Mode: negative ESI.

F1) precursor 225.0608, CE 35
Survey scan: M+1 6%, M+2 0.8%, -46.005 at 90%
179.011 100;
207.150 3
Best ion formula, uncertain: C7H13O8-. A better scan would help confirm this. Some main peaks are unassigned, so the spectrum may be mixed. Retention 2300 s.

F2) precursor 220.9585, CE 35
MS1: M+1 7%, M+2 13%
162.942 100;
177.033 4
Best ion formula, uncertain: C8H5Cl2O3-. The selected precursor is its M+2 isotope peak. Retention 2300 s.

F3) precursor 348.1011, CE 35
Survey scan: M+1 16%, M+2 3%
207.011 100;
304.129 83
[M-H]- of C16H19N3O4S; a weak lead is Ampicillin, CC1(C)SC2C(NC(=O)C(N)c3ccccc3)C(=O)N2C1C(=O)O or something close to it. A better scan would help confirm this. Confidence 0.68. Retention 2301 s.
Chance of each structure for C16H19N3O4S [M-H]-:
Ampicillin, CC1(C)SC2C(NC(=O)C(N)c3ccccc3)C(=O)N2C1C(=O)O: 68%
Penicillin T, CC1(C)SC2C(NC(=O)Cc3ccc(N)cc3)C(=O)N2C1C(=O)O: 3%
other: 29%

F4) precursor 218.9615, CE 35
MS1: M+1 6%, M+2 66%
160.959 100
Composition C8H5Cl2O3-; not identified further. A better scan would help confirm this. Some main peaks are unassigned, so the spectrum may be mixed. Retention 2301 s.

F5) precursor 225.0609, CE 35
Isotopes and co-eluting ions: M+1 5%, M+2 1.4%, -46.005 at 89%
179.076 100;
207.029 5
Best ion formula, uncertain: C7H13O8-. A better scan would help confirm this. Some main peaks are unassigned, so the spectrum may be mixed. Retention 2301 s.

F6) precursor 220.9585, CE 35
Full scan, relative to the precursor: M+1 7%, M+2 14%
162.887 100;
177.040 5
Best ion formula, uncertain: C8H5Cl2O3-. The selected precursor is its M+2 isotope peak. Retention 2302 s.

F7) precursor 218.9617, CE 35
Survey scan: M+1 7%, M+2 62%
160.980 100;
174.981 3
Best ion formula, uncertain: C8H5Cl2O3-. A better scan would help confirm this. Some main peaks are unassigned, so the spectrum may be mixed. Retention 2303 s.

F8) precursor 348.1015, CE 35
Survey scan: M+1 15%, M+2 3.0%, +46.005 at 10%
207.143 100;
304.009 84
Best ion formula, uncertain: C16H18N3O4S-. A better scan would help confirm this. Some main peaks are unassigned, so the spectrum may be mixed. Retention 2303 s.

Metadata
Listed for the study as a whole: Jatropha curcas, blank sample
Acquired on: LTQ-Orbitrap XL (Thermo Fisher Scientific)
Run details: isolate: KDRI2022_SE15_JC0002; tissue: fruit; organism: Jatropha curcas; dev stage: stage 2
Project: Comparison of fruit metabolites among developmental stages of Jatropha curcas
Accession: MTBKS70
